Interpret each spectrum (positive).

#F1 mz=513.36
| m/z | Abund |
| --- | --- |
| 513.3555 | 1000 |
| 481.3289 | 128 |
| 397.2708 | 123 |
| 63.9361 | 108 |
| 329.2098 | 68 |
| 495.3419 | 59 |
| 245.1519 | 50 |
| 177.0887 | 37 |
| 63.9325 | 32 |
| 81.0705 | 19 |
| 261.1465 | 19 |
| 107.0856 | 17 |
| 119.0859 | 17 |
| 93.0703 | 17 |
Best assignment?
Fragments with one fitting formula: 119.0859 C9H11+, 107.0856 C8H11+, 93.0703 C7H9+, 81.0705 C6H9+. No formula scored well. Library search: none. It comes off at 334 s.

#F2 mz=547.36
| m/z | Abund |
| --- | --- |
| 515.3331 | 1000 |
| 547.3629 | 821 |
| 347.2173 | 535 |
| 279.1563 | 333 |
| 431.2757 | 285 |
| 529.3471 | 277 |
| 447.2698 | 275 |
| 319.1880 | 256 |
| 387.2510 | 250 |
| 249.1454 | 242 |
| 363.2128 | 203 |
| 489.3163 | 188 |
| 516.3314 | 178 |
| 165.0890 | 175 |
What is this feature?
No formula scored well. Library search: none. It comes off at 332 s.

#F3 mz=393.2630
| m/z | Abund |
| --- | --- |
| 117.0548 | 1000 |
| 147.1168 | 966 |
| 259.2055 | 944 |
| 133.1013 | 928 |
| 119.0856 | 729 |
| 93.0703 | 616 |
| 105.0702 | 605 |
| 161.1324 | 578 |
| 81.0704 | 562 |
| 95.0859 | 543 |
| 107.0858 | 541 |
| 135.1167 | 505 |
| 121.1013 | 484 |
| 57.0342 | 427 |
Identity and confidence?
Fragments with one fitting formula: 161.1324 C12H17+, 119.0856 C9H11+, 117.0548 C5H9O3+, 107.0858 C8H11+, 105.0702 C8H9+, 95.0859 C7H11+, 93.0703 C7H9+, 81.0704 C6H9+, 57.0342 C3H5O+. No formula scored well. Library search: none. It comes off at 335 s.

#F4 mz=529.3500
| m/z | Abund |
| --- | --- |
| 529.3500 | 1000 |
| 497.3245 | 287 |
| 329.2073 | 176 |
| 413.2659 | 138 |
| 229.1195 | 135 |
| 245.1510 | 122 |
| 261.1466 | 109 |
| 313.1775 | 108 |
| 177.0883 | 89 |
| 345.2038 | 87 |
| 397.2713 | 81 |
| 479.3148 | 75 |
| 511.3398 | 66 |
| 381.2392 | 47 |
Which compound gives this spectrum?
No formula scored well. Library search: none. It comes off at 334 s.

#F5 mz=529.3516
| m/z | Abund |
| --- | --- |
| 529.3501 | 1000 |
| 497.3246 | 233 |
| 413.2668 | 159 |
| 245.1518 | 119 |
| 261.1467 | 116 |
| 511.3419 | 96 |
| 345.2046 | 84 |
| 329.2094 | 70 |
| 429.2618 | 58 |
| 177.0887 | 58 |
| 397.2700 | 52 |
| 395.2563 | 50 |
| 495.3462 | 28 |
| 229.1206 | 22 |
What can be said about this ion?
No formula scored well. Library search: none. It comes off at 330 s.

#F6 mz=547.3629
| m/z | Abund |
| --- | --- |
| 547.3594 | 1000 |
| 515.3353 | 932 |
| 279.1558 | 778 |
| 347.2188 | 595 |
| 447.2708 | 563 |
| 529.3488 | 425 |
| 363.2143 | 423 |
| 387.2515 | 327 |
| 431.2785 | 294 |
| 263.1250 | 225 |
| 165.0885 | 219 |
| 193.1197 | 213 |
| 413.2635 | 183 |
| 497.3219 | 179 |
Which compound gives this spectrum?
No formula scored well. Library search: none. It comes off at 329 s.

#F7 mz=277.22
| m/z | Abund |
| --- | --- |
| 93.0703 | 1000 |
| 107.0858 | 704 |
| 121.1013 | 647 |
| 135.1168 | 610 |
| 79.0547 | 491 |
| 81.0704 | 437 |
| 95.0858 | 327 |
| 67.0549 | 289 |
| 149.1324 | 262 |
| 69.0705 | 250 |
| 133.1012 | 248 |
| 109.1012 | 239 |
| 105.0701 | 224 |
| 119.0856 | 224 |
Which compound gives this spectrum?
Fragments with one fitting formula: 69.0705 C5H9+, 67.0549 C5H7+. No formula scored well. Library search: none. It comes off at 331 s.

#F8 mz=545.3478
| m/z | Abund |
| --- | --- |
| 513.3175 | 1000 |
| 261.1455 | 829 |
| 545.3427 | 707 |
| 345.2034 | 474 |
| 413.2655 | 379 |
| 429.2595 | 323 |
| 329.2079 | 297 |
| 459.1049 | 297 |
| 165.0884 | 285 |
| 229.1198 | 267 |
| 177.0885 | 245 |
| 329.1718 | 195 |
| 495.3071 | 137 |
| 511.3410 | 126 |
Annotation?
No formula scored well. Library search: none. It comes off at 332 s.

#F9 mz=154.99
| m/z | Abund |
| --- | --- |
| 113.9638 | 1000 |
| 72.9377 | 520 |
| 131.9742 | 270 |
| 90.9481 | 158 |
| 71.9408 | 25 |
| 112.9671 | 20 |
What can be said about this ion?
Likely inorganic or metal-containing ion. Estimated probability 0.80. It comes off at 334 s.

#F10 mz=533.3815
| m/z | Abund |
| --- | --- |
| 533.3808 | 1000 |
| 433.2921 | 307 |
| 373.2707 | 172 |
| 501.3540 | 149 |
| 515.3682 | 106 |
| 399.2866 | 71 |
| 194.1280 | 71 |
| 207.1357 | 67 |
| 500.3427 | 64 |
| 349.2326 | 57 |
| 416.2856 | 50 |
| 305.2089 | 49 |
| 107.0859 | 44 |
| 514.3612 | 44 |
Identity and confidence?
Fragments with one fitting formula: 107.0859 C8H11+. No formula scored well. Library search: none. It comes off at 335 s.

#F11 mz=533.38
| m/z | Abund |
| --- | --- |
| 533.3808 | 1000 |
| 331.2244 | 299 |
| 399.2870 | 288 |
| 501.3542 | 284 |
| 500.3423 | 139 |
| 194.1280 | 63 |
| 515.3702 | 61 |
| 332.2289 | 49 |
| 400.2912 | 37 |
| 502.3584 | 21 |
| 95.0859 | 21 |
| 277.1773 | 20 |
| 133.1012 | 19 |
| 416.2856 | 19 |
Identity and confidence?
Fragments with one fitting formula: 95.0859 C7H11+. No formula scored well. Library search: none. It comes off at 331 s.

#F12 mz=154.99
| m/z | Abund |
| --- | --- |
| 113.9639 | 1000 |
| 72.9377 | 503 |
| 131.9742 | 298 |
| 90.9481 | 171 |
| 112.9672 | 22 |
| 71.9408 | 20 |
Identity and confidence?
Likely inorganic or metal-containing ion. Estimated probability 0.80. It comes off at 331 s.

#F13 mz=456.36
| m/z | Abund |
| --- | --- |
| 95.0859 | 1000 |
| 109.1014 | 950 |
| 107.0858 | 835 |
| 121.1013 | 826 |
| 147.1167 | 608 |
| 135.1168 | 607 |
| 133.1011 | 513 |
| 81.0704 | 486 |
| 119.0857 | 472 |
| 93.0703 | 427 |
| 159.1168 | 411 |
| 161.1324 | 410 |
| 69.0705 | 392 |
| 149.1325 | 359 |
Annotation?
Fragments with one fitting formula: 161.1324 C12H17+, 159.1168 C12H15+, 149.1325 C11H17+, 119.0857 C9H11+, 109.1014 C8H13+, 107.0858 C8H11+, 95.0859 C7H11+, 93.0703 C7H9+, 81.0704 C6H9+, 69.0705 C5H9+. No formula scored well. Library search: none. It comes off at 331 s.

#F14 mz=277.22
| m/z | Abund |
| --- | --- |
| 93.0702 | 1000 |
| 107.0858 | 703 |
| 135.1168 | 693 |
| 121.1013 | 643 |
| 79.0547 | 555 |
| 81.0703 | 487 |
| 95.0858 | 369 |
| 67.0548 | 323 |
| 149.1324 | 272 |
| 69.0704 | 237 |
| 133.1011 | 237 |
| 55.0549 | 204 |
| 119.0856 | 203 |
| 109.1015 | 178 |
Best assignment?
Fragments with one fitting formula: 69.0704 C5H9+, 67.0548 C5H7+, 55.0549 C4H7+. No formula scored well. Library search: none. It comes off at 335 s.

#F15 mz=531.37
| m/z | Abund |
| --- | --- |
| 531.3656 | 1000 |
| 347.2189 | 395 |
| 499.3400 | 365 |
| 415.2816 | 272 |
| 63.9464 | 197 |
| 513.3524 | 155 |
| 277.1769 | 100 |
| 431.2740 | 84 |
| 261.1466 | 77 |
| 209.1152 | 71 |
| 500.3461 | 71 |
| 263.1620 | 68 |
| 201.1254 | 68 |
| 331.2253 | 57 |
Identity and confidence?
No formula scored well. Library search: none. It comes off at 334 s.

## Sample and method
Organism or sample type: Euphorbiaceae
MS platform: Q-Exactive Plus
Preparation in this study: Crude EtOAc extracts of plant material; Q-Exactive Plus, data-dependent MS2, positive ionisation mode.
Material: plant crude extract
Extract: ethyl acetate
Method: Q-Exactive Plus, ddMS2, positive mode
Setting: New Caledonia
Study: New Caledonian Euphorbiaceae part1
